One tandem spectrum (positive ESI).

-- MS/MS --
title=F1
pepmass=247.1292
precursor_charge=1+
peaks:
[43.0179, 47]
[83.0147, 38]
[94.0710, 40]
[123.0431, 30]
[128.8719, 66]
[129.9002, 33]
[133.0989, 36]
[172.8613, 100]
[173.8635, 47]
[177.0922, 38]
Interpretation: Low-mass fragments fit 43.0179 C2H3O+. No formula scored well. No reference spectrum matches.

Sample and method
Organism or sample type: Homo sapiens
Acquired on: 6545 Q-TOF LC/MS
Study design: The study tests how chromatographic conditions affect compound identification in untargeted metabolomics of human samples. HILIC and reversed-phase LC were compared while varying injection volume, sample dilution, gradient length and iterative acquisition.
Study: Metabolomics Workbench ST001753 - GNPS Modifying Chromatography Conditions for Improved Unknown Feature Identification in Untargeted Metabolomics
Keywords: GNPS
